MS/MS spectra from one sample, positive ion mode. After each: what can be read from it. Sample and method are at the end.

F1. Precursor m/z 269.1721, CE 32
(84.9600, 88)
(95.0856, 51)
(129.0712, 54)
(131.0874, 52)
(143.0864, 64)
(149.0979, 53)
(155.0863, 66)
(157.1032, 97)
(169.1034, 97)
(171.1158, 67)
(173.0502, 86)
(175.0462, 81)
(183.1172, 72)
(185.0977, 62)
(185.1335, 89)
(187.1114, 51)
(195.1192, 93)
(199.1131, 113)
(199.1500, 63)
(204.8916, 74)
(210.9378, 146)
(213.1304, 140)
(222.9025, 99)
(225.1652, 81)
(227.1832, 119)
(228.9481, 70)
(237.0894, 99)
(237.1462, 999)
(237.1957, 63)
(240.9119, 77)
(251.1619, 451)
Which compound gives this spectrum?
Precursor loses H2O to 251.1619, CH4O to 237.1462. Best ion formula, uncertain: C13H26NaO4+. May be an in-source fragment. Confidence 0.55. The spectrum may be mixed. Eluted at 740 s.

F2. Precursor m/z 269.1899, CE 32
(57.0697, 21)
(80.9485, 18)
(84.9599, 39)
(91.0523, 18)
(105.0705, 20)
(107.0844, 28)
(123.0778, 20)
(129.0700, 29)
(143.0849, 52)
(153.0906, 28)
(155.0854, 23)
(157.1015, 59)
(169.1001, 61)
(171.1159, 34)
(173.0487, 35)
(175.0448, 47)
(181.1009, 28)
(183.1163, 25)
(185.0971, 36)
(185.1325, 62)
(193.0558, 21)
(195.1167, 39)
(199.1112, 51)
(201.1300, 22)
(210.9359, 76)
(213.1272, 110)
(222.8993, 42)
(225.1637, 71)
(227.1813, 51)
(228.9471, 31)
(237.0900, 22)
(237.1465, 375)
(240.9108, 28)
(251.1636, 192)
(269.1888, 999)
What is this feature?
Ion formula C19H25O+; adduct and structure open. May be an in-source fragment. The spectrum may be mixed. Eluted at 740 s.

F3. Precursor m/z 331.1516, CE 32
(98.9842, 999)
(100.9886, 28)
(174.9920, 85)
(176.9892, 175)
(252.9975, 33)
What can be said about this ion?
Candidate ion formulas, none certain: C12H28O8P+ 0.56. If right, neutral C12H27O8P, [M+H]+. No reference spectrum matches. The spectrum may be mixed. Eluted at 742 s.

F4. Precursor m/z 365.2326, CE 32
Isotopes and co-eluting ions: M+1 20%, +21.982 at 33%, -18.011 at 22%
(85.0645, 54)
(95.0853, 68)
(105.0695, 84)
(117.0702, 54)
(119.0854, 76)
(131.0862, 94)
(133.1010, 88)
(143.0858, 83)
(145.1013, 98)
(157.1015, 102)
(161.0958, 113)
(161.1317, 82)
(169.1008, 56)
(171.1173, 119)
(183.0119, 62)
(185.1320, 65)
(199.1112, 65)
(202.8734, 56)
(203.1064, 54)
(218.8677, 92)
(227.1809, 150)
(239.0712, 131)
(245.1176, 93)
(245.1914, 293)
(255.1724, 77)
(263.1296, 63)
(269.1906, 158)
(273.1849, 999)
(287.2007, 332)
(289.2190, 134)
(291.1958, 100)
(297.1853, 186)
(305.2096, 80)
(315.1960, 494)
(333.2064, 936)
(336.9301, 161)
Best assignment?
Precursor loses CH4O to 333.2064. Likely formula C21H32O5 ([M+H]+, ion C21H33O5+). Confidence 0.82. Eluted at 738 s.

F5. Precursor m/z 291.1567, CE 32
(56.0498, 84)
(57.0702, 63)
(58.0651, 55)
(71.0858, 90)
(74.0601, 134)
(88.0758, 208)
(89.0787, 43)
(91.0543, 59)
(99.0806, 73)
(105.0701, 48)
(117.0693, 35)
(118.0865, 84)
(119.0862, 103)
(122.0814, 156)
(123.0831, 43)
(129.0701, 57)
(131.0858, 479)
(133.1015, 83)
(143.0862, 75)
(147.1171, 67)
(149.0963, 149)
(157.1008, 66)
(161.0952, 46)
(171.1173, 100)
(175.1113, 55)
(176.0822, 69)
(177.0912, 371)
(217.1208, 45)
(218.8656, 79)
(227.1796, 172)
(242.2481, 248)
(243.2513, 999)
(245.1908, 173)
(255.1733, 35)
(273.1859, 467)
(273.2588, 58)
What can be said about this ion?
Best ion formula, uncertain: C15H24NaO4+. A better scan would help confirm this. The spectrum may be mixed. Eluted at 739 s.

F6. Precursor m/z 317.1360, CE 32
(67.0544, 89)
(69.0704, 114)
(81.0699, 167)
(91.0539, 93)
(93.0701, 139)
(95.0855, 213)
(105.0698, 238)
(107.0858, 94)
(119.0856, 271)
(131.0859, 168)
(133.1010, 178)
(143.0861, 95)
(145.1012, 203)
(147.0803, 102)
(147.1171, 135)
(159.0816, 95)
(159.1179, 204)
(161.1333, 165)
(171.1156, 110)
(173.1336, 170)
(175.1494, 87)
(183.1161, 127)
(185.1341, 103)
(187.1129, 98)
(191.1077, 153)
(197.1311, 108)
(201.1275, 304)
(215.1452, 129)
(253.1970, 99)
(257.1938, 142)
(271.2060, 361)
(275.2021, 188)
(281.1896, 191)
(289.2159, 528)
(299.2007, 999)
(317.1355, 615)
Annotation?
Likely formula C16H22O5 ([M+Na]+, ion C16H22NaO5+). Confidence 0.81. The spectrum may be mixed. Eluted at 741 s.

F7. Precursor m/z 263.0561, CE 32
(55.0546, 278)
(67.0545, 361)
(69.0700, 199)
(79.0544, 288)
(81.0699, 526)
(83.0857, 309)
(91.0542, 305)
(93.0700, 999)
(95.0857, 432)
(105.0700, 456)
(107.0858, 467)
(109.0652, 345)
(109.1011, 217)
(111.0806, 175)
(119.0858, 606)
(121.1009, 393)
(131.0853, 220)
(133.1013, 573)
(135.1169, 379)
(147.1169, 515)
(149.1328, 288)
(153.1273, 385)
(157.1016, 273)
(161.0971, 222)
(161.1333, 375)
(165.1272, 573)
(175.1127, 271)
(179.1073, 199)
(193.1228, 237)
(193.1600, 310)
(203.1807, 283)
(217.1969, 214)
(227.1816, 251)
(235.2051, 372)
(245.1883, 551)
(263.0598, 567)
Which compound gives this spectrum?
Reads as inorganic or metal-containing ion. A better scan would help confirm this. Confidence 0.78. The spectrum may be mixed. Eluted at 744 s.

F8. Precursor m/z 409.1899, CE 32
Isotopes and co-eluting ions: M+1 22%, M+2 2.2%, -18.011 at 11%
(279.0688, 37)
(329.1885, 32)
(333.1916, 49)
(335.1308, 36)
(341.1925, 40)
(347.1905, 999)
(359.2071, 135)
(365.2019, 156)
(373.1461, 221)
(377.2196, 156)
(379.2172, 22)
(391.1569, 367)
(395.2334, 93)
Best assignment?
Candidate ion formulas, none certain: C19H29N4O4S+ 0.09. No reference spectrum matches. Eluted at 742 s.

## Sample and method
Acquired on: Thermo Q Exactive HF-X Orbitrap
Study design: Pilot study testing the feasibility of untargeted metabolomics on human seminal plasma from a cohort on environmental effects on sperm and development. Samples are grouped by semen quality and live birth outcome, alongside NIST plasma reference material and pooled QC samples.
Run type: pooled QC
Sample: material: Seminal plasma; chromatography: Reversed phase; Acquity UPLC HSS T3 C18 (100 x 2.1mm, 1.8um)
Title: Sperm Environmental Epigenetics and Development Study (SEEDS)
